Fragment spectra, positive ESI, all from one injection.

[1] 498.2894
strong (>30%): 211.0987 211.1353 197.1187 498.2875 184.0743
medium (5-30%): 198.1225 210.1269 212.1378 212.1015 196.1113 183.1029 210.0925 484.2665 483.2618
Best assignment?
Ion formula probably C22H45NO9P+. This scan alone may not settle the call. Eluted at 6.4 min.
Assigned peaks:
183.1029: C10H15O3+
184.0743: C5H15NO4P+
197.1187: C11H17O3+
210.0925: C14H12NO+
211.0987: C11H15O4+
211.1353: C12H19O3+
484.2665: C21H43NO9P+ (CH2 lost)
498.2875: C22H45NO9P+ precursor

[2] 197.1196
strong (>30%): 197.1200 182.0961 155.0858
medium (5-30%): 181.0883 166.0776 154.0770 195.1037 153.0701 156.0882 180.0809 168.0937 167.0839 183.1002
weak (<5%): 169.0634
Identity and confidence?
Losses from the precursor: CH5N to 166.0776. By mass alone: 155.0858 C12H11+. Formula: undetermined. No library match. Eluted at 6.7 min.

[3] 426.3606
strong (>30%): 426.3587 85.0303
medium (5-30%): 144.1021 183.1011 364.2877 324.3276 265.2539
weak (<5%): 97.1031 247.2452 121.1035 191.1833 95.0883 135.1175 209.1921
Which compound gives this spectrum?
Composition C25H48NO4+; not identified further. Eluted at 6.8 min.

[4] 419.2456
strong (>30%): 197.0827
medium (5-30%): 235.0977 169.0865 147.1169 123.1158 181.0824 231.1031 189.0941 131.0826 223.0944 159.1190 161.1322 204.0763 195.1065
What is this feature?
Ion formula probably C24H35O6+. Eluted at 6.8 min.
Assigned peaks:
147.1169: C11H15+
161.1322: C12H17+
169.0865: C9H13O3+
197.0827: C10H13O4+
231.1031: C14H15O3+
235.0977: C13H15O4+

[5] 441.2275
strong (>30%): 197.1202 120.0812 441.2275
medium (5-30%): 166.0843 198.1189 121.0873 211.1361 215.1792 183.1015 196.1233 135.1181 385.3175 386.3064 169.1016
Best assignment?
By mass alone: 169.1016 C13H13+, 135.1181 C10H15+, 120.0812 C8H10N+. Often a marker: 120.0812 (phenylalanine immonium); isomers are possible. Formula: undetermined. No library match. Eluted at 6.8 min.

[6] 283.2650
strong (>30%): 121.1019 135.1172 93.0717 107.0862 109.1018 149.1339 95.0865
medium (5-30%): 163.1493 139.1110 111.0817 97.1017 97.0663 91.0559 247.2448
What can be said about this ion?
Ion C18H35O2+, likely [M+H]+ of C18H34O2; structure open. Eluted at 7.1 min.
Assigned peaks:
95.0865: C7H11+
97.0663: C6H9O+
97.1017: C7H13+
107.0862: C8H11+
109.1018: C8H13+
111.0817: C7H11O+
121.1019: C9H13+
135.1172: C10H15+
139.1110: C9H15O+
149.1339: C11H17+
247.2448: C18H31+ (2 H2O lost)

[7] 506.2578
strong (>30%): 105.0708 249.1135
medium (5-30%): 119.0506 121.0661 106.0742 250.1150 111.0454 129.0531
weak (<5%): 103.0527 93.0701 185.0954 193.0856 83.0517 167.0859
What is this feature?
Tentatively Cc1ccc(C2OCC(C3OC(c4ccc(C)cc4)OC4COC(c5ccc(C)cc5)OC43)O2)cc1 or a related isomer (C30H32O6, [M+NH4]+). Eluted at 7.5 min.
Assigned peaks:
105.0708: C8H9+
111.0454: C6H7O2+
119.0506: C8H7O+
121.0661: C8H9O+
249.1135: C14H17O4+
Candidates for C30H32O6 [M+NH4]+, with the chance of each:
19% Cc1ccc(C2OCC(C3OC(c4ccc(C)cc4)OC4COC(c5ccc(C)cc5)OC43)O2)cc1
81% other

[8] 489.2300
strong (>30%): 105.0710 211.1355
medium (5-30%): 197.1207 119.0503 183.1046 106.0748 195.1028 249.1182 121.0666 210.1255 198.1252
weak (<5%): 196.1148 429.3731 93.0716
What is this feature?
Ion formula probably C30H33O6+. This ion alone may not settle the call. Eluted at 7.5 min.
Assigned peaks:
105.0710: C8H9+
119.0503: C8H7O+
121.0666: C8H9O+
195.1028: C11H15O3+

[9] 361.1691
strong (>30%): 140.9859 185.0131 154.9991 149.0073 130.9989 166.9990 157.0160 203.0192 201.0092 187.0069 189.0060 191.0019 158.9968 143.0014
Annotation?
Reads as metal adduct ion. This scan alone may not settle the call. Eluted at 7.9 min.

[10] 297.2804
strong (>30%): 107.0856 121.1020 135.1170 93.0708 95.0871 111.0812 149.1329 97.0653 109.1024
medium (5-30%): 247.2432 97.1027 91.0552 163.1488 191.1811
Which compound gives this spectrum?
Ion C19H37O2+, likely [M+H]+ of C19H36O2; structure open. Class: Fatty Acyls. Eluted at 8.0 min.
Assigned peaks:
91.0552: C7H7+
93.0708: C7H9+
95.0871: C7H11+
97.0653: C6H9O+
97.1027: C7H13+
107.0856: C8H11+
109.1024: C8H13+
111.0812: C7H11O+
121.1020: C9H13+
135.1170: C10H15+
149.1329: C11H17+
163.1488: C12H19+
247.2432: C18H31+ (CH6O2 lost)

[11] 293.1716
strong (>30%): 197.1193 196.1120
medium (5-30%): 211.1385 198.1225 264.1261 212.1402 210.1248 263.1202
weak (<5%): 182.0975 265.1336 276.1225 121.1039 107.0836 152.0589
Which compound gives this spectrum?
Formula candidates: C16H25N2OS+ (54% of fragment height). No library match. Eluted at 8.0 min.

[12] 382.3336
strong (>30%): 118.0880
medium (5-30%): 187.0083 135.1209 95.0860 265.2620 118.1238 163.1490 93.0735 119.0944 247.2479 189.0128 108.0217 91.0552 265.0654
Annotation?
Ion C23H44NO3+, likely [M+H]+ of C23H43NO3; structure open. Class: Carboxylic acids and derivatives. Eluted at 8.1 min.
Assigned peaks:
91.0552: C7H7+
95.0860: C7H11+
118.0880: C5H12NO2+
118.1238: C6H16NO+
163.1490: C12H19+

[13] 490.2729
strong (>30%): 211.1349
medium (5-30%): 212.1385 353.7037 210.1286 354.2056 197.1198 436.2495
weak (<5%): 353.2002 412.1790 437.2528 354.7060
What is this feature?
Formula candidates: C29H36N3O4+ (80% of fragment height). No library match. Eluted at 8.2 min.

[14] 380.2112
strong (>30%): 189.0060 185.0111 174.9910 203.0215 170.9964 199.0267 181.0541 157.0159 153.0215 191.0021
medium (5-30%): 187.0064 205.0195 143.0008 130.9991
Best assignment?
Reads as metal adduct ion. Eluted at 8.4 min.

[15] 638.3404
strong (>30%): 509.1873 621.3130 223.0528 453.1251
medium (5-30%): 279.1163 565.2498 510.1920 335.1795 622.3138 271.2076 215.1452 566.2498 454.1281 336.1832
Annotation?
[M+NH4]+ of C33H50O7P2; best candidate, uncertain: CC(C)(C)c1ccc(OP2OCC3(CO2)COP(=O)(Oc2ccc(C(C)(C)C)cc2C(C)(C)C)OC3)c(C(C)(C)C)c1. Eluted at 9.1 min.
Assigned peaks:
215.1452: C15H19O+
223.0528: C11H12O3P+
271.2076: C19H27O+
453.1251: C21H27O7P2+
509.1873: C25H35O7P2+
565.2498: C29H43O7P2+ (C4H11N lost)
566.2498: C28H42NO7P2+ (C5H12 lost)
621.3130: C33H51O7P2+ (NH3 lost)
Candidates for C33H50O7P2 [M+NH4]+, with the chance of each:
54% CC(C)(C)c1ccc(OP2OCC3(CO2)COP(=O)(Oc2ccc(C(C)(C)C)cc2C(C)(C)C)OC3)c(C(C)(C)C)c1
46% other

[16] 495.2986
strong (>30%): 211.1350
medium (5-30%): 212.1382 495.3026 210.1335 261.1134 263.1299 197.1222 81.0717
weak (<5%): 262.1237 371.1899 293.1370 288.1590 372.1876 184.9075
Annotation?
Ion formula probably C29H45NaO3P+. This ion alone may not settle the call. Some main peaks are unassigned, so the spectrum may be mixed. Eluted at 9.1 min.

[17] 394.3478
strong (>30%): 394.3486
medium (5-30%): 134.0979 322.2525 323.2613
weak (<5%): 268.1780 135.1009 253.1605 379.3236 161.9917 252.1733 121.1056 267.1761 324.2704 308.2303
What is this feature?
Likely DODPA, CC(C)(C)CC(C)(C)c1ccc(Nc2ccc(C(C)(C)CC(C)(C)C)cc2)cc1 or a close isomer (C28H43N, [M+H]+). Class: Benzene and substituted derivatives. This scan alone may not settle the call. Eluted at 9.7 min.
Assigned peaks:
134.0979: C9H12N+
322.2525: C23H32N+ (C5H12 lost)
324.2704: C23H34N+ (C5H10 lost)
394.3486: C28H44N+ precursor
Candidates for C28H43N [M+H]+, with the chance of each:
43% DODPA, CC(C)(C)CC(C)(C)c1ccc(Nc2ccc(C(C)(C)CC(C)(C)C)cc2)cc1
9% CCCCCC(C)(C)c1ccc(Nc2ccc(C(C)(C)CCCCC)cc2)cc1
3% CCCC(C)C(C)(C)c1ccc(Nc2ccc(C(C)(C)C(C)CCC)cc2)cc1
45% other

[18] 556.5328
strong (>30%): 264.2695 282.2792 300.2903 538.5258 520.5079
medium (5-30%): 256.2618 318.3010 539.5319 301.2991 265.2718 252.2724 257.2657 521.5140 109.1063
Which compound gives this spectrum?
Tentatively the lipid Cer 34:0;O3 (C34H69NO4, [M+H]+). Eluted at 10.1 min.
Assigned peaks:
264.2695: C18H34N+
282.2792: C18H36NO+
300.2903: C18H38NO2+
318.3010: C18H40NO3+
520.5079: C34H66NO2+ (2 H2O lost)
538.5258: C34H68NO3+ (H2O lost)

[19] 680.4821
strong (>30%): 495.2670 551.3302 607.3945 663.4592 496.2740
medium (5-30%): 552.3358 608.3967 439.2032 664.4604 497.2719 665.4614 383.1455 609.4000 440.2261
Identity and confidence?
Likely Tris(2,4-di-tert-butylphenyl)phosphate, CC(C)(C)c1ccc(OP(=O)(Oc2ccc(C(C)(C)C)cc2C(C)(C)C)Oc2ccc(C(C)(C)C)cc2C(C)(C)C)c(C(C)(C)C)c1 (C42H63O4P, [M+NH4]+). Eluted at 10.8 min.
Assigned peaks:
439.2032: C26H32O4P+
495.2670: C30H40O4P+
551.3302: C34H48O4P+
607.3945: C38H56O4P+ (C4H11N lost)
663.4592: C42H64O4P+ (NH3 lost)
Candidates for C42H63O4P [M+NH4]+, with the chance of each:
80% Tris(2,4-di-tert-butylphenyl)phosphate, CC(C)(C)c1ccc(OP(=O)(Oc2ccc(C(C)(C)C)cc2C(C)(C)C)Oc2ccc(C(C)(C)C)cc2C(C)(C)C)c(C(C)(C)C)c1
20% other

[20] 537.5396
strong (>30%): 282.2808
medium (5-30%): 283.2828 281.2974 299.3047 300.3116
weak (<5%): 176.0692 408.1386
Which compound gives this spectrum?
Tentatively N-[2-(hexadecanoylamino)ethyl]hexadecanamide, CCCCCCCCCCCCCCCC(=O)NCCNC(=O)CCCCCCCCCCCCCCC or a related isomer (C34H68N2O2, [M+H]+). Class: Fatty Acyls. Eluted at 11.2 min.
Assigned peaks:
281.2974: C18H37N2+
282.2808: C18H36NO+
299.3047: C18H39N2O+
Candidates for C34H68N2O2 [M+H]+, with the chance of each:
67% N-[2-(hexadecanoylamino)ethyl]hexadecanamide, CCCCCCCCCCCCCCCC(=O)NCCNC(=O)CCCCCCCCCCCCCCC
33% other

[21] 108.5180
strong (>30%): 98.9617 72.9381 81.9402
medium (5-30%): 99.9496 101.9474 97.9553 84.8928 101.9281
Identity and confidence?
Reads as inorganic or metal-containing ion. Eluted at 12.2 min.

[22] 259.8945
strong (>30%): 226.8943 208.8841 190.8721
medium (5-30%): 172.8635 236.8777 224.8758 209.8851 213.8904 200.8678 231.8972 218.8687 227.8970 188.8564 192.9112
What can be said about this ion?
Reads as inorganic or metal-containing ion. Eluted at 12.2 min.

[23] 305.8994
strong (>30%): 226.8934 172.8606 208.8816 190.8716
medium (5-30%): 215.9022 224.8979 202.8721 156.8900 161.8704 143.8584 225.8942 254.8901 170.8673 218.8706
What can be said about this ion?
Reads as inorganic or metal-containing ion. Eluted at 12.3 min.

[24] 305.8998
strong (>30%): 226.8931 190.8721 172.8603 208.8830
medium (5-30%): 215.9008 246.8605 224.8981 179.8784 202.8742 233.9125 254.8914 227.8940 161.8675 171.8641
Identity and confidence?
Reads as inorganic or metal-containing ion. Eluted at 12.3 min.

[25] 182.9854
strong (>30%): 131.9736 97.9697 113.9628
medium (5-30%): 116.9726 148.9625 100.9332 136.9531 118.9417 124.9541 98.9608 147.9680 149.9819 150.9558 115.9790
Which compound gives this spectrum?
Reads as inorganic or metal-containing ion. Eluted at 12.4 min.

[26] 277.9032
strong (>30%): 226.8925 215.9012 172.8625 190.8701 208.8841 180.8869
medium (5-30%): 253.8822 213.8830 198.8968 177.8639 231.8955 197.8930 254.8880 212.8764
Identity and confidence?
Reads as inorganic or metal-containing ion. Eluted at 12.4 min.

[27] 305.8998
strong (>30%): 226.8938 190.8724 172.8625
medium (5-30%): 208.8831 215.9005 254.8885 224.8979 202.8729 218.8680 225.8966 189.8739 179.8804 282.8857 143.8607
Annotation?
Reads as inorganic or metal-containing ion. Eluted at 12.5 min.

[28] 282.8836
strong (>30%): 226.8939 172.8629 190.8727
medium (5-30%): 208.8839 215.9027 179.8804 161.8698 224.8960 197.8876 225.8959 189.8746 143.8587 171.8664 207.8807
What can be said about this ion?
Reads as inorganic or metal-containing ion. Eluted at 12.5 min.

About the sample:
Source: Mus musculus
Acquired on: impact
Run details: health: healthy; method: C18 RP-UHPLC, Bruker Maxis Impact, positive ESI; extract: methanol-water (1:1); material: caecum tissue
Study: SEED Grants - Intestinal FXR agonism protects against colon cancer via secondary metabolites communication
Keywords: SEED Grants, Mouse, GNPS, Metabolomics
